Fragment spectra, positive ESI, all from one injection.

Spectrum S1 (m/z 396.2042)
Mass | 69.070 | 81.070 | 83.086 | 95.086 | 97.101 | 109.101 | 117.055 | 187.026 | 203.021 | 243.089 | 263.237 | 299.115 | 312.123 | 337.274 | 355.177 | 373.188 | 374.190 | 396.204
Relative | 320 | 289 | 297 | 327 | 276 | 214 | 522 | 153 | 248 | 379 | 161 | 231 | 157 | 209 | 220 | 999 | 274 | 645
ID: Small ions: 117.055 C5H9O3+, 109.101 C8H13+, 97.101 C7H13+, 95.086 C7H11+, 83.086 C6H11+, 81.070 C6H9+, 69.070 C5H9+. RT 453 s.

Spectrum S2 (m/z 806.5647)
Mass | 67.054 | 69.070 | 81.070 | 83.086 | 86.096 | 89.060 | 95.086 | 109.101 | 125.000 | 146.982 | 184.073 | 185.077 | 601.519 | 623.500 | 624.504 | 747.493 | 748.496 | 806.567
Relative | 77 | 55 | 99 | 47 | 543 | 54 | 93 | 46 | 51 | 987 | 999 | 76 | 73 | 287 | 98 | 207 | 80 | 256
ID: Best ion formula, uncertain: C44H82NNaO8P+. RT 443 s.
Peak assignments: 67.054 C5H7+ | 69.070 C5H9+ | 81.070 C6H9+ | 83.086 C6H11+ | 86.096 C5H12N+ | 95.086 C7H11+ | 109.101 C8H13+ | 146.982 C2H5NaO4P+ | 747.493 C41H73NaO8P+ (loss of C3H9N) | 806.567 C44H82NNaO8P+ precursor

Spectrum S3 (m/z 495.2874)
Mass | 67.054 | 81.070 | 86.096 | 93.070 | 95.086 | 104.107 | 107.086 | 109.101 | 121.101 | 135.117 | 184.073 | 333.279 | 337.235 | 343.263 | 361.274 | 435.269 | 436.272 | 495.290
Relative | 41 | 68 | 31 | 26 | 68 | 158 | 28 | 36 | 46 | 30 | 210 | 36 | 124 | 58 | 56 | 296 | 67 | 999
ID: Small ions: 135.117 C10H15+, 121.101 C9H13+, 109.101 C8H13+, 107.086 C8H11+, 104.107 C5H14NO+, 95.086 C7H11+, 93.070 C7H9+, 86.096 C5H12N+, 81.070 C6H9+, 67.054 C5H7+. Often a marker: 104.107 (choline); isomers are possible. RT 437 s.

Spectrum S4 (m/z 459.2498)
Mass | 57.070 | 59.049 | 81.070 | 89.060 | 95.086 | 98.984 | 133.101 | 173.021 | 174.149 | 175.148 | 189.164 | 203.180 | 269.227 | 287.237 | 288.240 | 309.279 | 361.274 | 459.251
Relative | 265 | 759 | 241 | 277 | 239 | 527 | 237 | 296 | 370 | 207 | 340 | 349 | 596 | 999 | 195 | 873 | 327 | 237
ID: Tentatively the lipid LPA 20:4 (C23H39O7P, [M+H]+). RT 445 s.
Peak assignments: 57.070 C4H9+ | 59.049 C3H7O+ | 81.070 C6H9+ | 89.060 C4H9O2+ | 95.086 C7H11+ | 98.984 H4O4P+ | 133.101 C10H13+ | 173.021 C3H10O6P+ | 175.148 C13H19+ | 189.164 C14H21+ | 203.180 C15H23+ | 269.227 C20H29+ | 287.237 C20H31O+ | 309.279 C20H37O2+ | 361.274 C23H37O3+ (loss of H3PO4) | 459.251 C23H40O7P+ precursor

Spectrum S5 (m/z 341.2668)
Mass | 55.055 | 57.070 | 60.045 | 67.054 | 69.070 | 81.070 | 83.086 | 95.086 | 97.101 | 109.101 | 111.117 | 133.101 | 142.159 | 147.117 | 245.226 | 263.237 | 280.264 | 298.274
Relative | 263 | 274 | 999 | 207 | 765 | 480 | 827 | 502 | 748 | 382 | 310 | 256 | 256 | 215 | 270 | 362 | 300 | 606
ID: Composition C20H37O4+; not identified further. RT 457 s.
Peak assignments: 55.055 C4H7+ | 57.070 C4H9+ | 67.054 C5H7+ | 69.070 C5H9+ | 81.070 C6H9+ | 83.086 C6H11+ | 95.086 C7H11+ | 97.101 C7H13+ | 109.101 C8H13+ | 111.117 C8H15+ | 133.101 C10H13+ | 147.117 C11H15+ | 245.226 C18H29+ (loss of C2H8O4) | 263.237 C18H31O+ (loss of C2H6O3)

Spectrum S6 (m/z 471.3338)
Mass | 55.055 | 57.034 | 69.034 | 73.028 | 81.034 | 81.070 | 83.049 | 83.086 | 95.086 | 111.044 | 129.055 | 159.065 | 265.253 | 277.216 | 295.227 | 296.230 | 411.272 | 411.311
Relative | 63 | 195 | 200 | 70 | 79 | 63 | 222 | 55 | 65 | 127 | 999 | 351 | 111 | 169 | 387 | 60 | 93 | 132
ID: Small ions: 129.055 C6H9O3+, 111.044 C6H7O2+, 95.086 C7H11+, 83.086 C6H11+, 83.049 C5H7O+, 81.070 C6H9+, 81.034 C5H5O+, 73.028 C3H5O2+, 69.034 C4H5O+, 57.034 C3H5O+, 55.055 C4H7+. RT 450 s.

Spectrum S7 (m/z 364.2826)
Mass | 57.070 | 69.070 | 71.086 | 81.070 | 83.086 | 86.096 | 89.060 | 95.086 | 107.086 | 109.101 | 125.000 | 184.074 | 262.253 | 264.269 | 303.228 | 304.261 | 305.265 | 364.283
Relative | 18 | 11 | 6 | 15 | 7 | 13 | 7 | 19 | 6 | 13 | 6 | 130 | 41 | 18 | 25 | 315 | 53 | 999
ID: Losses from the precursor: C2H4O2 to 304.261. Small ions: 95.086 C7H11+, 57.070 C4H9+. RT 465 s.

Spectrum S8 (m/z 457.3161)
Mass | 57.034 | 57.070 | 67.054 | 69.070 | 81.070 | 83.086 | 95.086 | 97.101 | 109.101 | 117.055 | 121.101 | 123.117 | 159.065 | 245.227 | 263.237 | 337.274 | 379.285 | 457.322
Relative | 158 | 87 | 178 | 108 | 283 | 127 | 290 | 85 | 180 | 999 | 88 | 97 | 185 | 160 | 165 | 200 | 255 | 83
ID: Best ion formula, uncertain: C25H45O7+. RT 477 s.
Peak assignments: 57.034 C3H5O+ | 57.070 C4H9+ | 67.054 C5H7+ | 69.070 C5H9+ | 81.070 C6H9+ | 83.086 C6H11+ | 95.086 C7H11+ | 97.101 C7H13+ | 109.101 C8H13+ | 117.055 C5H9O3+ | 121.101 C9H13+ | 123.117 C9H15+ | 159.065 C7H11O4+ | 245.227 C18H29+ | 263.237 C18H31O+ | 337.274 C21H37O3+ | 379.285 C23H39O4+ (loss of C2H6O3)

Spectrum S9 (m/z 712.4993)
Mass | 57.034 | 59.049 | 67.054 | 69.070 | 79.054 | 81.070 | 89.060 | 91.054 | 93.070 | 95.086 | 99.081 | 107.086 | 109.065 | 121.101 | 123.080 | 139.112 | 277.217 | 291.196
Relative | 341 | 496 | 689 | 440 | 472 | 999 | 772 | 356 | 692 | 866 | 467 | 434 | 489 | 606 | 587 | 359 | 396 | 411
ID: Candidate ion formulas, none certain: C39H70NO10+ 0.79. Under C39H70NO10+: fragments: 291.196 C18H27O3+, 277.217 C18H29O2+, 139.112 C9H15O+, 123.080 C8H11O+, 121.101 C9H13+, 109.065 C7H9O+, 107.086 C8H11+, 99.081 C6H11O+, 95.086 C7H11+, 93.070 C7H9+, 91.054 C7H7+, 81.070 C6H9+, 79.054 C6H7+, 69.070 C5H9+, 67.054 C5H7+, 59.049 C3H7O+, 57.034 C3H5O+. RT 476 s.

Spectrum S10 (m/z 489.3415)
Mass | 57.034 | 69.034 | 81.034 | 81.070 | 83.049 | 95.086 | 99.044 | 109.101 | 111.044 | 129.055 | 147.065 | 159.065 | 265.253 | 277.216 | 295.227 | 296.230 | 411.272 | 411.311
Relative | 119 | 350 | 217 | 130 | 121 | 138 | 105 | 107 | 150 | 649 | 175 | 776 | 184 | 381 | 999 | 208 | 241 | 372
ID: C26H49O8+; most likely C26H48O8 as [M+H]+. No structure assigned. RT 447 s.
Peak assignments: 57.034 C3H5O+ | 69.034 C4H5O+ | 81.034 C5H5O+ | 81.070 C6H9+ | 83.049 C5H7O+ | 95.086 C7H11+ | 99.044 C5H7O2+ | 109.101 C8H13+ | 111.044 C6H7O2+ | 129.055 C6H9O3+ | 147.065 C6H11O4+ | 159.065 C7H11O4+ | 265.253 C18H33O+ | 295.227 C18H31O3+ | 411.311 C24H43O5+ (loss of C2H6O3)

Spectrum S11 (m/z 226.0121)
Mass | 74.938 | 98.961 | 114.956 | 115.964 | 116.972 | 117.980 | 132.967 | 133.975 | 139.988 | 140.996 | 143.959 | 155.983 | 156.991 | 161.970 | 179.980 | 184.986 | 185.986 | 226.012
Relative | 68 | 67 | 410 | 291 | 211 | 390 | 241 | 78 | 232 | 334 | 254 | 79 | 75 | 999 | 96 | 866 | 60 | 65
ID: Reads as inorganic or metal-containing ion. RT 473 s.

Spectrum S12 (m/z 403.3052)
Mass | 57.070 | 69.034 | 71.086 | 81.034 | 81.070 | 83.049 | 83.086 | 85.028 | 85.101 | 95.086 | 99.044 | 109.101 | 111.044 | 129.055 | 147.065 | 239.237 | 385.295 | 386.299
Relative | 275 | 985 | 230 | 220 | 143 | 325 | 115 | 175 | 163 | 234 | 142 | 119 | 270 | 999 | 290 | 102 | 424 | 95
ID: [M+H]+ of C22H42O6; a weak lead is Span 40, CCCCCCCCCCCCCCCC(=O)OCC(O)C1OCC(O)C1O or something close to it. RT 460 s.
Peak assignments: 57.070 C4H9+ | 69.034 C4H5O+ | 71.086 C5H11+ | 81.034 C5H5O+ | 81.070 C6H9+ | 83.049 C5H7O+ | 83.086 C6H11+ | 85.028 C4H5O2+ | 85.101 C6H13+ | 95.086 C7H11+ | 99.044 C5H7O2+ | 109.101 C8H13+ | 111.044 C6H7O2+ | 129.055 C6H9O3+ | 147.065 C6H11O4+ | 239.237 C16H31O+ | 385.295 C22H41O5+ (loss of H2O)
Ranked candidates: 66% Span 40, CCCCCCCCCCCCCCCC(=O)OCC(O)C1OCC(O)C1O as [M+H]+ | 7% CCCCCCCCCCCCCCCC(=O)OC(C(O)CO)C(O)C(O)CO as [M+H-H2O]+ | 6% CCCCCCCCCCCCCCCC(=O)OC(CO)C(O)C(O)C(O)CO as [M+H-H2O]+ | 5% 2,3,4,5,6-pentahydroxyhexyl hexadecanoate, CCCCCCCCCCCCCCCC(=O)OCC(O)C(O)C(O)C(O)CO as [M+H-H2O]+ | 4% CCCCCCCCCCCCCCCC(=O)OC(CO)C1OCC(O)C1O as [M+H]+ | 12% other

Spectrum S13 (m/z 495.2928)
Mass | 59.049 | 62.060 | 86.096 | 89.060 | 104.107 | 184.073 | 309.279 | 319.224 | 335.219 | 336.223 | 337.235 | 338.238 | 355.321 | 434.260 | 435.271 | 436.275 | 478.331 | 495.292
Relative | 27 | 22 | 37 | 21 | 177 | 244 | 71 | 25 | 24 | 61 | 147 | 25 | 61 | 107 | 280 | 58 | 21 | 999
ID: Losses from the precursor: C2H4O2 to 435.271. Small ions: 104.107 C5H14NO+, 89.060 C4H9O2+, 86.096 C5H12N+, 62.060 C2H8NO+, 59.049 C3H7O+. Often a marker: 104.107 (choline); isomers are possible. RT 443 s.

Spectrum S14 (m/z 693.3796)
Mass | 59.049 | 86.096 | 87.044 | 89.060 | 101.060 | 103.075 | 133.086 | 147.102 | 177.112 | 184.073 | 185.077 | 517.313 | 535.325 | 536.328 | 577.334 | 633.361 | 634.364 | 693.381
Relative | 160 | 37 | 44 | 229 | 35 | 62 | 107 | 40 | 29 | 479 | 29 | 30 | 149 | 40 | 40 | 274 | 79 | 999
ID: Losses from the precursor: C2H4O2 to 633.361. Small ions: 147.102 C7H15O3+, 133.086 C6H13O3+, 103.075 C5H11O2+, 101.060 C5H9O2+, 89.060 C4H9O2+, 87.044 C4H7O2+, 86.096 C5H12N+, 59.049 C3H7O+. Often a marker: 133.086 (polyethylene glycol unit), 89.060 (polyethylene glycol unit); isomers are possible. RT 483 s.

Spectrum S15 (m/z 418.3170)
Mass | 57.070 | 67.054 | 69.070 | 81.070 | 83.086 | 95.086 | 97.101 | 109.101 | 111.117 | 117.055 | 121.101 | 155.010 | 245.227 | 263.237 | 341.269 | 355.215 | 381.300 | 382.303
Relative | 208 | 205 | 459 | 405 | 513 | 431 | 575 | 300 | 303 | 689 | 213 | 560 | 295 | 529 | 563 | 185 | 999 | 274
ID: C22H44NO6+; most likely C22H40O6 as [M+NH4]+. No structure assigned. RT 453 s.
Peak assignments: 57.070 C4H9+ | 67.054 C5H7+ | 69.070 C5H9+ | 81.070 C6H9+ | 83.086 C6H11+ | 95.086 C7H11+ | 97.101 C7H13+ | 109.101 C8H13+ | 111.117 C8H15+ | 117.055 C5H9O3+ | 121.101 C9H13+ | 341.269 C20H37O4+ (loss of C2H7NO2)
Ranked candidates for C22H40O6 [M+NH4]+: 15% 9,10-diacetyloxyoctadecanoic acid, CCCCCCCCC(OC(C)=O)C(CCCCCCCC(=O)O)OC(C)=O | 3% CCCCCCCCCCCCCCCC(OC(C)=O)C(OC(C)=O)C(=O)O (in silico) | 82% other

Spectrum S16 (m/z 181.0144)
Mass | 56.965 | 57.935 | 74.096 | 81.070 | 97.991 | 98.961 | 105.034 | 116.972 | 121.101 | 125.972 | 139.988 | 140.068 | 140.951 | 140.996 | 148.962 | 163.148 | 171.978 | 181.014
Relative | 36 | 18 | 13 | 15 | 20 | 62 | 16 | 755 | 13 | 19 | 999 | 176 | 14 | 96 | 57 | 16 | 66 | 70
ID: Reads as inorganic or metal-containing ion. RT 458 s.

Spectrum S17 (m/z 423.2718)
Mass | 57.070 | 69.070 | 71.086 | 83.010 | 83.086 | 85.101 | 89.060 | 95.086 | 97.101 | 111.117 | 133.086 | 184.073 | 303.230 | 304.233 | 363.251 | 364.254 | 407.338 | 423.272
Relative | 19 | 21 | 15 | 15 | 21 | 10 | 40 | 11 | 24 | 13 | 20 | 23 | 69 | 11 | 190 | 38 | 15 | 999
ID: C22H40NaO6+; most likely C22H40O6 as [M+Na]+. No structure assigned. Class: Fatty Acyls. RT 453 s.
Peak assignments: 57.070 C4H9+ | 69.070 C5H9+ | 71.086 C5H11+ | 83.010 C2H4NaO2+ | 83.086 C6H11+ | 85.101 C6H13+ | 95.086 C7H11+ | 97.101 C7H13+ | 111.117 C8H15+ | 184.073 C9H12O4+• | 303.230 C18H32NaO2+ | 363.251 C20H36NaO4+ (loss of C2H4O2) | 423.272 C22H40NaO6+ precursor
Ranked candidates for C22H40O6 [M+Na]+: 11% 9,10-diacetyloxyoctadecanoic acid, CCCCCCCCC(OC(C)=O)C(CCCCCCCC(=O)O)OC(C)=O | 4% CCCCCCCCCCCC(CCCC(CC(=O)O)OC(C)=O)OC(C)=O (in silico) | 85% other

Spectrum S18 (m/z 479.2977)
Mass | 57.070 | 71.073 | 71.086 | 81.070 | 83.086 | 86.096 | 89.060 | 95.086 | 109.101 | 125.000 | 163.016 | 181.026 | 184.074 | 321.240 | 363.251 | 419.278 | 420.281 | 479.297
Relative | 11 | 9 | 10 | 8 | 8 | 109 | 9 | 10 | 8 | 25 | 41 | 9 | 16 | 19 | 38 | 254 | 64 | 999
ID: Losses from the precursor: C2H4O2 to 419.278. Small ions: 86.096 C5H12N+. RT 482 s.

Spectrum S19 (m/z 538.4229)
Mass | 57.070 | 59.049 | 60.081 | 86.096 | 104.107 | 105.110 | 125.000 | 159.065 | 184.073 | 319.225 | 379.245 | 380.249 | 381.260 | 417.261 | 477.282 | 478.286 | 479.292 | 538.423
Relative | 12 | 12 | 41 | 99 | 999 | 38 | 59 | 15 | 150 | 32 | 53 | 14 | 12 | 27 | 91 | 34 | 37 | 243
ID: C28H61NO6P+; most likely C28H60NO6P as [M+H]+. No structure assigned. Class: Glycerophospholipids. RT 481 s.
Peak assignments: 60.081 C3H10N+ | 86.096 C5H12N+ | 104.107 C5H14NO+ | 125.000 C2H6O4P+ | 184.073 C5H15NO4P+ | 538.423 C28H61NO6P+ precursor

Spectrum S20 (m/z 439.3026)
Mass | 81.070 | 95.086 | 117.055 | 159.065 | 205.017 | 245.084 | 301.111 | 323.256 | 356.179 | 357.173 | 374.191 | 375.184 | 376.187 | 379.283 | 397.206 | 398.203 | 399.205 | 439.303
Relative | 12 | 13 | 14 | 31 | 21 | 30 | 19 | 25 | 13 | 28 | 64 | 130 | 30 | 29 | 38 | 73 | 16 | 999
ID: Composition C23H44NaO6+; not identified further. This scan alone may not settle the call. RT 454 s.

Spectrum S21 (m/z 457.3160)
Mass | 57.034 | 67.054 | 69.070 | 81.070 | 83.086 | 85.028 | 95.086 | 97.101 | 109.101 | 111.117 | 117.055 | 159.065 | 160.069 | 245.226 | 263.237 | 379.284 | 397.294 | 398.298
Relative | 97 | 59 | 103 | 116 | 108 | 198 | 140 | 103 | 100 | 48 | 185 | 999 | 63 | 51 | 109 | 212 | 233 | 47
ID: Best ion formula, uncertain: C25H45O7+. RT 452 s.
Peak assignments: 57.034 C3H5O+ | 67.054 C5H7+ | 69.070 C5H9+ | 81.070 C6H9+ | 83.086 C6H11+ | 85.028 C4H5O2+ | 95.086 C7H11+ | 97.101 C7H13+ | 109.101 C8H13+ | 111.117 C8H15+ | 117.055 C5H9O3+ | 159.065 C7H11O4+ | 245.226 C18H29+ | 263.237 C18H31O+ | 379.284 C23H39O4+ (loss of C2H6O3) | 397.294 C23H41O5+ (loss of C2H4O2)

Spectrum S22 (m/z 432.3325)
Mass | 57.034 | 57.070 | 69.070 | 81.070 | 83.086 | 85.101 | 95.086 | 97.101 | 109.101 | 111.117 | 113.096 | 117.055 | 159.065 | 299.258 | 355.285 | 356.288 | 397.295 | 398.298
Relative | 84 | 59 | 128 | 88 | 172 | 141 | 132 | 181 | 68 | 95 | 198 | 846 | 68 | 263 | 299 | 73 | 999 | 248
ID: Best ion formula, uncertain: C23H46NO6+. RT 466 s.
Peak assignments: 57.034 C3H5O+ | 57.070 C4H9+ | 69.070 C5H9+ | 81.070 C6H9+ | 83.086 C6H11+ | 85.101 C6H13+ | 95.086 C7H11+ | 97.101 C7H13+ | 109.101 C8H13+ | 111.117 C8H15+ | 113.096 C7H13O+ | 117.055 C5H9O3+ | 159.065 C7H11O4+ | 299.258 C18H35O3+ | 355.285 C21H39O4+ (loss of C2H7NO2) | 397.295 C23H41O5+ (loss of H2O + NH3)

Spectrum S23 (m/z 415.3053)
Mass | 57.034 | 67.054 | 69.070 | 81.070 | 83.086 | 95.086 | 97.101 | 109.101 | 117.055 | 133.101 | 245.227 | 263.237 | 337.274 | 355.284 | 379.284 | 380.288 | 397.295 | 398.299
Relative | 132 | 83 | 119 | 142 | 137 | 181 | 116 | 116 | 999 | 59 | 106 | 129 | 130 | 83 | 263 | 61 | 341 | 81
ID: Best ion formula, uncertain: C23H43O6+. RT 478 s.
Peak assignments: 57.034 C3H5O+ | 67.054 C5H7+ | 69.070 C5H9+ | 81.070 C6H9+ | 83.086 C6H11+ | 95.086 C7H11+ | 97.101 C7H13+ | 109.101 C8H13+ | 117.055 C5H9O3+ | 133.101 C10H13+ | 263.237 C18H31O+ | 337.274 C21H37O3+ (loss of C2H6O3) | 355.284 C21H39O4+ (loss of C2H4O2) | 379.284 C23H39O4+ (loss of 2 H2O) | 397.295 C23H41O5+ (loss of H2O)

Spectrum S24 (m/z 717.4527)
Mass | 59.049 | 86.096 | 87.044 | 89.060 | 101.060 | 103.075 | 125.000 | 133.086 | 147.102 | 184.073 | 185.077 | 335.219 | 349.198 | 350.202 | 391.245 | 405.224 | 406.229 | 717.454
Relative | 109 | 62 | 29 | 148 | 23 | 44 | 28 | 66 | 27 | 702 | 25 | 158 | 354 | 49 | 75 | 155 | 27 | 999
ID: Small ions: 133.086 C6H13O3+, 103.075 C5H11O2+, 89.060 C4H9O2+, 86.096 C5H12N+, 59.049 C3H7O+. Often a marker: 89.060 (polyethylene glycol unit); isomers are possible. RT 475 s.

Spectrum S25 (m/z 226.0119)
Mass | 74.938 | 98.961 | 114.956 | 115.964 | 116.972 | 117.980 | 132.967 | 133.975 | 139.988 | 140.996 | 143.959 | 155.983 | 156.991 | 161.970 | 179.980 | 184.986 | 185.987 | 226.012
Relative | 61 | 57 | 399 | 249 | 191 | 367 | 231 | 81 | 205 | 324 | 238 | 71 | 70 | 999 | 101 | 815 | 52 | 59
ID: Reads as inorganic or metal-containing ion. RT 443 s.

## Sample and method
Source: Baboon
Mass spectrometer: Q Exactive
Study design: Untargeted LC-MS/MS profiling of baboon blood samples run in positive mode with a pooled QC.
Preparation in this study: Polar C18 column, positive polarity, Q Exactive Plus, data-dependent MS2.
Sample metadata: material: blood; method: Polar C18, positive polarity, Q Exactive Plus, ddMS2
Dataset: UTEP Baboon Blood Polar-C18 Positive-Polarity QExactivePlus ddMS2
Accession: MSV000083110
